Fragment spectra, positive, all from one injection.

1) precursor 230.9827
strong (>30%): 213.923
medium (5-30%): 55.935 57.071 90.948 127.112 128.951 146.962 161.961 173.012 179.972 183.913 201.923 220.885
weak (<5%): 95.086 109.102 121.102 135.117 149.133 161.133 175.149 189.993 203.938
Reads as inorganic or metal-containing ion. Elutes at 121 s.

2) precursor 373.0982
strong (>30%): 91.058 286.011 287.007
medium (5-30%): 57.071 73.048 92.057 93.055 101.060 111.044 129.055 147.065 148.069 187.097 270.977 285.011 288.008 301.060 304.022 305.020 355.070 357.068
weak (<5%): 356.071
Fragments with one fitting formula: 129.055 C6H9O3+, 111.044 C6H7O2+, 101.060 C5H9O2+, 93.055 C3H9O3+, 57.071 C4H9+. Elutes at 121 s.

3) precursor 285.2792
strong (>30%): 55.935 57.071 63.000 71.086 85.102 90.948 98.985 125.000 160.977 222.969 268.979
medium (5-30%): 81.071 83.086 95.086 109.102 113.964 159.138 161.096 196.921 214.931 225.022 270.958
Likely formula C18H36O2 ([M+H]+, ion C18H37O2+). Some main peaks are unassigned, so the spectrum may be mixed. Elutes at 120 s.

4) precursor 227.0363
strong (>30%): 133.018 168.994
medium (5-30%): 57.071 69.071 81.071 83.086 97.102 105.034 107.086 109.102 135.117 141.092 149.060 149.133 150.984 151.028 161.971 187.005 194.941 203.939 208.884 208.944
Fragments with one fitting formula: 107.086 C8H11+, 81.071 C6H9+, 69.071 C5H9+, 57.071 C4H9+. Elutes at 123 s.

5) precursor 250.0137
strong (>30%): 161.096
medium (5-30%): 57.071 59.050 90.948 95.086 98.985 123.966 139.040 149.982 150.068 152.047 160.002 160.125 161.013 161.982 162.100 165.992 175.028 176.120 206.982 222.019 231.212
Fragments with one fitting formula: 139.040 C7H7O3+, 59.050 C3H7O+. Elutes at 118 s.

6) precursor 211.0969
strong (>30%): 105.034 [C7H5O+ benzoyl] 149.060 [C9H9O2+]
medium (5-30%): 55.935 57.071 [C4H9+] 59.050 [C3H7O+] 69.071 [C5H9+] 81.071 [C6H9+] 89.060 [C4H9O2+] 90.948 95.086 [C7H11+] 107.086 [C8H11+] 109.102 [C8H13+] 121.102 [C9H13+] 123.117 [C9H15+] 135.117 139.035 149.962 150.064 175.148 177.164 193.952 206.997
[M+H]+ of C11H14O4, probably 2-(2-Hydroxyethoxy)ethyl benzoate, O=C(OCCOCCO)c1ccccc1. Elutes at 119 s.
Ranked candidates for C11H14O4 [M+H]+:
  2-(2-Hydroxyethoxy)ethyl benzoate, O=C(OCCOCCO)c1ccccc1 (0.71)
  none of these (0.29)

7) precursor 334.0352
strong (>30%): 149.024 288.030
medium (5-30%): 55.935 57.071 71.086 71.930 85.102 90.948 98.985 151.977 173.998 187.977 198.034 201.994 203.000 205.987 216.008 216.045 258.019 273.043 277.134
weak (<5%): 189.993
Reads as metal adduct ion. Elutes at 122 s.

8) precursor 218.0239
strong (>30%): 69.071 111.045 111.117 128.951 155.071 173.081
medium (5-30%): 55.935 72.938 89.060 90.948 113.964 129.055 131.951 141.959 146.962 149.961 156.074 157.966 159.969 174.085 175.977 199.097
Mass differences fit C3H6 to 175.977, C5H8 to 149.961. Fragments with one fitting formula: 129.055 C6H9O3+, 111.045 C6H7O2+, 69.071 C5H9+. Elutes at 119 s.

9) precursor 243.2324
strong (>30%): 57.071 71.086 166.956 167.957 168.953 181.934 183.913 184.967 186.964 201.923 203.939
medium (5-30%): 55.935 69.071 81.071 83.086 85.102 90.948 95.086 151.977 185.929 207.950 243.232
Likely formula C15H30O2 ([M+H]+, ion C15H31O2+). Some main peaks are unassigned, so the spectrum may be mixed. Elutes at 122 s.

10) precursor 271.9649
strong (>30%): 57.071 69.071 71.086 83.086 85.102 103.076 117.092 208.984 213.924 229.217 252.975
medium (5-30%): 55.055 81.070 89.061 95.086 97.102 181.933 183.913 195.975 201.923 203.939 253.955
Mass differences fit H2O to 253.955. Fragments with one fitting formula: 71.086 C5H11+, 69.071 C5H9+, 57.071 C4H9+, 55.055 C4H7+. Elutes at 118 s.

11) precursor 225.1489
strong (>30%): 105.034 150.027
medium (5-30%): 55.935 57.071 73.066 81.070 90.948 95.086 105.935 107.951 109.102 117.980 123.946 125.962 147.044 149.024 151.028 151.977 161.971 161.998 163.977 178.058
Likely formula C13H20O3 ([M+H]+, ion C13H21O3+). Some main peaks are unassigned, so the spectrum may be mixed. Elutes at 125 s.

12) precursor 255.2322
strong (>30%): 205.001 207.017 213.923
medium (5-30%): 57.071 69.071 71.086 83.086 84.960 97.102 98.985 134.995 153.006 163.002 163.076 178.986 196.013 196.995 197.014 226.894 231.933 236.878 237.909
Likely formula C16H30O2 ([M+H]+, ion C16H31O2+). Some main peaks are unassigned, so the spectrum may be mixed. Elutes at 125 s.

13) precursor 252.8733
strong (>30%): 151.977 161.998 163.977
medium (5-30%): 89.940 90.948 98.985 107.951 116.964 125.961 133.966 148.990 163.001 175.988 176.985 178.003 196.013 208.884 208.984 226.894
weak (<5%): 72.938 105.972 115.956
Reads as inorganic or metal-containing ion. Elutes at 118 s.

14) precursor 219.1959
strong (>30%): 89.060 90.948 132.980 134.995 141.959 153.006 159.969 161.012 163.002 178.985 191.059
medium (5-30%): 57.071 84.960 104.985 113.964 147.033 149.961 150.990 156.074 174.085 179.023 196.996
Ion formula probably C12H27O3+. Some main peaks are unassigned, so the spectrum may be mixed. Elutes at 124 s.

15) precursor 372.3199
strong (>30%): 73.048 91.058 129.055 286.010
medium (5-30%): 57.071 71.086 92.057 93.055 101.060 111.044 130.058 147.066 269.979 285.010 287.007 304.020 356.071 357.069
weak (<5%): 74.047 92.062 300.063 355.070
Fragments with one fitting formula: 129.055 C6H9O3+, 111.044 C6H7O2+, 101.060 C5H9O2+, 93.055 C3H9O3+, 71.086 C5H11+, 57.071 C4H9+. Elutes at 124 s.

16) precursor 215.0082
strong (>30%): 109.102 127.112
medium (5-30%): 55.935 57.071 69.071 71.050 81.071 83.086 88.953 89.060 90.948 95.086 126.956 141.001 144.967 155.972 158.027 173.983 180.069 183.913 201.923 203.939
No annotation. Elutes at 122 s.

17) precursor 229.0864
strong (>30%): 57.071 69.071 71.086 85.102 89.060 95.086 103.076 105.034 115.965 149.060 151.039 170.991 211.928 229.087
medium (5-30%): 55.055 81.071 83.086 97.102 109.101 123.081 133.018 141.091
Likely formula C14H12O3 ([M+H]+, ion C14H13O3+). Elutes at 125 s.

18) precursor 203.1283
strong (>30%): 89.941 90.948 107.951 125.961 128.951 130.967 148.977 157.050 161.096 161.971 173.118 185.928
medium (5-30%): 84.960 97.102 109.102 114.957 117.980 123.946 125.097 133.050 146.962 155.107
Mass differences fit CH2O to 173.118. Fragments with one fitting formula: 125.097 C8H13O+, 109.102 C8H13+, 97.102 C7H13+. Elutes at 125 s.

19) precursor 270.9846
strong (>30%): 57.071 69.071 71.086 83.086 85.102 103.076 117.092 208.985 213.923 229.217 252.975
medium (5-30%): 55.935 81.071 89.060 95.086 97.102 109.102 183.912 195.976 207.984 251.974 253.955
Mass differences fit H2O to 252.975. Fragments with one fitting formula: 69.071 C5H9+, 57.071 C4H9+. Elutes at 121 s.

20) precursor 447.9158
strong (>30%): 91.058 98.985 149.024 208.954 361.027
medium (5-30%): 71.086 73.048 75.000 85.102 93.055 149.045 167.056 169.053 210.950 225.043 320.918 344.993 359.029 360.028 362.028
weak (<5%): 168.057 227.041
Fragments with one fitting formula: 93.055 C3H9O3+, 85.102 C6H13+, 71.086 C5H11+. Elutes at 124 s.

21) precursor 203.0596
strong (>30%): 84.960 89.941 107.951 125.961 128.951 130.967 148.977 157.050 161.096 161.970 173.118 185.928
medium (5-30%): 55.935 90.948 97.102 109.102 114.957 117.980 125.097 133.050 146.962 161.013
Mass differences fit C3H6 to 161.013. Fragments with one fitting formula: 125.097 C8H13O+. Elutes at 120 s.

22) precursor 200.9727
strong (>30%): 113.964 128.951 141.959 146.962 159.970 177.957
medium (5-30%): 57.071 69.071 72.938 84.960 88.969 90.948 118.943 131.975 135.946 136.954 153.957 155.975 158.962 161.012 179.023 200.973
Reads as iron adduct ion (FeC5H7NO4+). Elutes at 120 s.

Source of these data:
Source given for the study: environmental samples
Sample metadata: method: amino acid targeted analysis; material: fracking fluid
Data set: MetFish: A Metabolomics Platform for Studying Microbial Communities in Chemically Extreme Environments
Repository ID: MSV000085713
